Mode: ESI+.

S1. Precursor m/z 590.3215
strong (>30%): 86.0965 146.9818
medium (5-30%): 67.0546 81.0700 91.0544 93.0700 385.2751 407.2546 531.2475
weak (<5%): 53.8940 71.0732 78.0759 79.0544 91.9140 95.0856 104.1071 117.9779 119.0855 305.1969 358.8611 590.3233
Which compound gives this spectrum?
A weak lead: LPC 22:6, C30H50NO7P, [M+Na]+. (p = 0.60). RT 6.0 min.
Assigned peaks: 67.0546 C5H7+; 81.0700 C6H9+; 86.0965 C5H12N+; 91.0544 C7H7+; 93.0700 C7H9+; 146.9818 C2H5NaO4P+; 385.2751 C25H37O3+; 531.2475 C27H41NaO7P+ (loss of C3H9N); 590.3233 C30H50NNaO7P+ precursor

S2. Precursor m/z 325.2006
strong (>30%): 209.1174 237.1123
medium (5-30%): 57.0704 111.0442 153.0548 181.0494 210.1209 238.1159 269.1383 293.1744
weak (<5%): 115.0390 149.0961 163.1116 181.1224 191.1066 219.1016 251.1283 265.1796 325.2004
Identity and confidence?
Ion C18H29O5+, likely [M+H]+ of C18H28O5; structure open. (p = 0.84). RT 6.0 min.
Assigned peaks: 57.0704 C4H9+; 111.0442 C6H7O2+; 153.0548 C8H9O3+ (loss of C10H20O2); 181.0494 C9H9O4+ (loss of C9H20O); 191.1066 C12H15O2+ (loss of C6H14O3); 209.1174 C12H17O3+ (loss of C6H12O2); 237.1123 C13H17O4+ (loss of C5H12O); 269.1383 C14H21O5+ (loss of C4H8); 293.1744 C17H25O4+ (loss of CH4O); 325.2004 C18H29O5+ precursor

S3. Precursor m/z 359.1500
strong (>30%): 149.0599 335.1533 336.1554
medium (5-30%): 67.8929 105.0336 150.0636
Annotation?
Tentative composition C20H23O6+. This scan alone may not settle the call. RT 5.9 min.

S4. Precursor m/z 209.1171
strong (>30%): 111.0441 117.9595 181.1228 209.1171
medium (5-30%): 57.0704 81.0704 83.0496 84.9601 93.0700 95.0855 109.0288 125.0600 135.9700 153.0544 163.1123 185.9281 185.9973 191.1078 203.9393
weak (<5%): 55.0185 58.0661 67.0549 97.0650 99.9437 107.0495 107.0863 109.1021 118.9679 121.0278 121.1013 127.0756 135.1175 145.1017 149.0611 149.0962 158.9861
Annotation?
Composition C12H17O3+; not identified further. (p = 1.00). RT 6.0 min.
Assigned peaks: 57.0704 C4H9+ (loss of C8H8O3); 67.0549 C5H7+ (loss of C7H10O3); 81.0704 C6H9+ (loss of C6H8O3); 83.0496 C5H7O+ (loss of C7H10O2); 93.0700 C7H9+ (loss of C5H8O3); 95.0855 C7H11+ (loss of C5H6O3); 107.0495 C7H7O+ (loss of C5H10O2); 109.0288 C6H5O2+ (loss of C6H12O); 111.0441 C6H7O2+ (loss of C6H10O); 125.0600 C7H9O2+ (loss of C5H8O); 153.0544 C8H9O3+ (loss of C4H8); 163.1123 C11H15O+ (loss of CH2O2); 181.1228 C11H17O2+ (loss of CO); 209.1171 C12H17O3+ precursor

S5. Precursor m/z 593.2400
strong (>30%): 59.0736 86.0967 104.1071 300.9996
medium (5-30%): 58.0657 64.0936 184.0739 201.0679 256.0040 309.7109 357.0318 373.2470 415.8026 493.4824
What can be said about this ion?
By mass alone: 104.1071 C5H14NO+, 86.0967 C5H12N+, 58.0657 C3H8N+. RT 5.8 min.

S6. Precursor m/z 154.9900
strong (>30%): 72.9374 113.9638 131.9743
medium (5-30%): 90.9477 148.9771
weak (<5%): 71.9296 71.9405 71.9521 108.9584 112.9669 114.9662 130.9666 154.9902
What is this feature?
Reads as inorganic or metal-containing ion. (p = 0.80). RT 5.9 min.

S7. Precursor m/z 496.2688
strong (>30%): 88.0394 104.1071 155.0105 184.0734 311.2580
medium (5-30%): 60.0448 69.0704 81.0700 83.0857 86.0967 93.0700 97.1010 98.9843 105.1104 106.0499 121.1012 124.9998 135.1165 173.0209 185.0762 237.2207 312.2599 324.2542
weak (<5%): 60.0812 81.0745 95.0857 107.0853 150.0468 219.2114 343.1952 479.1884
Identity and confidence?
A weak lead: LPS 16:1, C22H42NO9P, [M+H]+. (p = 0.55). RT 5.9 min.
Assigned peaks: 60.0448 C2H6NO+; 69.0704 C5H9+; 81.0700 C6H9+; 83.0857 C6H11+; 86.0967 C5H12N+; 88.0394 C3H6NO2+; 93.0700 C7H9+; 95.0857 C7H11+; 97.1010 C7H13+; 98.9843 H4O4P+; 104.1071 C5H14NO+; 106.0499 C3H8NO3+; 121.1012 C9H13+; 124.9998 C2H6O4P+; 135.1165 C10H15+; 155.0105 C3H8O5P+; 173.0209 C3H10O6P+; 184.0734 C5H15NO4P+; 237.2207 C16H29O+; 311.2580 C19H35O3+ (loss of C3H8NO6P); 324.2542 C19H34NO3+ (loss of C3H9O6P)

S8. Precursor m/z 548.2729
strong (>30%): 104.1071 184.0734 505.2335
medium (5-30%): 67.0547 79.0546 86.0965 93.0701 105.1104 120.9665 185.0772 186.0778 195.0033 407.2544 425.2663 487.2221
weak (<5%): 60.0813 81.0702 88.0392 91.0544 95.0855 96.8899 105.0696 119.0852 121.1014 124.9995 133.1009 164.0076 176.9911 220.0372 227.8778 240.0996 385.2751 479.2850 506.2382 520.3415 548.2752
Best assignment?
Tentative composition C27H44NNaO7P+. (p = 0.82). RT 6.0 min.
Assigned peaks: 60.0813 C3H10N+; 67.0547 C5H7+; 79.0546 C6H7+; 81.0702 C6H9+; 86.0965 C5H12N+; 91.0544 C7H7+; 93.0701 C7H9+; 104.1071 C5H14NO+; 195.0033 C3H9NaO6P+; 385.2751 C25H37O3+ (loss of C2H7NNaO4P); 487.2221 C25H37NaO6P+ (loss of C2H7NO); 505.2335 C25H39NaO7P+ (loss of C2H5N); 548.2752 C27H44NNaO7P+ precursor

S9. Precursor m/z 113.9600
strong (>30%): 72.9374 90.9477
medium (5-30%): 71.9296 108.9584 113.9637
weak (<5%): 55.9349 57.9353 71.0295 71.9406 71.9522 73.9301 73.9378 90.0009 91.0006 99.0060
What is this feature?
Reads as inorganic or metal-containing ion. (p = 0.80). RT 5.9 min.

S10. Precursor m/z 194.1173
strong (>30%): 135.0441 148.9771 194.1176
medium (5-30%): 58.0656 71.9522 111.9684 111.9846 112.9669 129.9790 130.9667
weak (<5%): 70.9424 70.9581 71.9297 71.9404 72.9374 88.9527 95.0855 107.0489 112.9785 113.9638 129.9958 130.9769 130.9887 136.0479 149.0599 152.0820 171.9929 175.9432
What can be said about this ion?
[M]+ of C11H16NO2; best candidate, uncertain: (4-carboxyphenyl)methyl-trimethylazanium, C[N+](C)(C)Cc1ccc(C(=O)O)cc1. RT 6.0 min.

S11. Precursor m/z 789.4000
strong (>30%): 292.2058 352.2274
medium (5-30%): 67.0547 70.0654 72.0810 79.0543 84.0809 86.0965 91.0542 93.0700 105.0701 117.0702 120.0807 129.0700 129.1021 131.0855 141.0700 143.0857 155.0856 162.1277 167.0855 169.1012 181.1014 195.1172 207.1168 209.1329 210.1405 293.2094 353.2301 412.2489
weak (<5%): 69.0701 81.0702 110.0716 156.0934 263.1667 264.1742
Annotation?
By mass alone: 169.1012 C13H13+, 162.1277 C11H16N+, 155.0856 C12H11+, 143.0857 C11H11+, 141.0700 C11H9+, 131.0855 C10H11+, 129.1021 C6H13N2O+, 129.0700 C10H9+, 120.0807 C8H10N+, 117.0702 C9H9+, 105.0701 C8H9+, 93.0700 C7H9+, 91.0542 C7H7+, 86.0965 C5H12N+, 84.0809 C5H10N+, 79.0543 C6H7+, 72.0810 C4H10N+, 70.0654 C4H8N+, 67.0547 C5H7+. RT 5.9 min.

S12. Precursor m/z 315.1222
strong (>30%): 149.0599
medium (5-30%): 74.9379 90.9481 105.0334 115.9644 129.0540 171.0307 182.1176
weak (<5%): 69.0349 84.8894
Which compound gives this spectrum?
Likely Diethylene glycol dibenzoate, O=C(OCCOCCOC(=O)c1ccccc1)c1ccccc1 (C18H18O5, [M+H]+). (p = 0.71). RT 5.8 min.
Assigned peaks: 105.0334 C7H5O+ benzoyl; 129.0540 C6H9O3+ (loss of C12H10O2); 149.0599 C9H9O2+ (piece *CCOC(=O)c1ccccc1)
Structure candidates for C18H18O5 [M+H]+, most likely first: Diethylene glycol dibenzoate, O=C(OCCOCCOC(=O)c1ccccc1)c1ccccc1 (71%); none of these (29%)

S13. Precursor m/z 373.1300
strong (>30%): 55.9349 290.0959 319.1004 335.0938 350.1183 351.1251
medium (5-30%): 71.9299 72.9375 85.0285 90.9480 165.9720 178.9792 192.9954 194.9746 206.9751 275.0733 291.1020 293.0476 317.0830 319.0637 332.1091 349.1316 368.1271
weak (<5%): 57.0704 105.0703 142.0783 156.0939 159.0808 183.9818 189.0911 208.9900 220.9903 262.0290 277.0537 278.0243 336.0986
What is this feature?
Probably not a sample metabolite as such: iron adduct ion, FeC17H28NO3Na+. (p = 0.75). RT 5.9 min.

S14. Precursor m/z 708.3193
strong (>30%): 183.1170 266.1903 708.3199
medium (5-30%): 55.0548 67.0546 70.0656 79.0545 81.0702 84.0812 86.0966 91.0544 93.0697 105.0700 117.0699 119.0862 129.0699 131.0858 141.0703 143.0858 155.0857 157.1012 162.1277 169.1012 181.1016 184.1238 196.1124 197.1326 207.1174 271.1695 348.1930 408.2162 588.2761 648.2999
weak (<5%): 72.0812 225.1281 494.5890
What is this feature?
Neutral losses: C2H4O2 to 648.2999. By mass alone: 169.1012 C13H13+, 162.1277 C11H16N+, 157.1012 C12H13+, 155.0857 C12H11+, 143.0858 C11H11+, 141.0703 C11H9+, 131.0858 C10H11+, 129.0699 C10H9+, 119.0862 C9H11+, 117.0699 C9H9+, 105.0700 C8H9+, 93.0697 C7H9+, 91.0544 C7H7+, 86.0966 C5H12N+, 84.0812 C5H10N+, 81.0702 C6H9+, 79.0545 C6H7+, 70.0656 C4H8N+, 67.0546 C5H7+, 55.0548 C4H7+. Candidate ion formulas, none certain: C28H55NO17P+, score 0.29; C30H50N3O16+, score 0.10. RT 5.8 min.

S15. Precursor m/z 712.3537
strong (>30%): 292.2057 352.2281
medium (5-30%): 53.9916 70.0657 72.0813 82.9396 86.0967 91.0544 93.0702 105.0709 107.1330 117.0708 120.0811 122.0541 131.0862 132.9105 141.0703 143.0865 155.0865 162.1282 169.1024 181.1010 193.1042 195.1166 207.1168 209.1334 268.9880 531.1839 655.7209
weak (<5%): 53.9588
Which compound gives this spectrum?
By mass alone: 162.1282 C11H16N+, 141.0703 C11H9+, 131.0862 C10H11+, 120.0811 C8H10N+, 93.0702 C7H9+, 91.0544 C7H7+, 86.0967 C5H12N+, 72.0813 C4H10N+, 70.0657 C4H8N+. RT 6.0 min.

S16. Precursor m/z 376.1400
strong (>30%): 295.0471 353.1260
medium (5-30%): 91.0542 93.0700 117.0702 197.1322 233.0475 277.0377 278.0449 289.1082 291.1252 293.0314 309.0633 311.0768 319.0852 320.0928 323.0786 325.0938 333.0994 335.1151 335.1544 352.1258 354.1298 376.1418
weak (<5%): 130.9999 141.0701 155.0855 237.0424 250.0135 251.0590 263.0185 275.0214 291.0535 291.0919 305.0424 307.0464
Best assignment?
By mass alone: 117.0702 C9H9+, 93.0700 C7H9+, 91.0542 C7H7+. RT 5.9 min.

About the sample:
Sample origin: Mus musculus
Acquired on: Q Exactive
Preparation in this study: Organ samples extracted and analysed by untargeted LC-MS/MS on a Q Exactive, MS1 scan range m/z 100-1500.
This injection: material: lung; sex: female
Data set: ABX 3D Mouse Plates 22-28
Keywords: 3DMouse
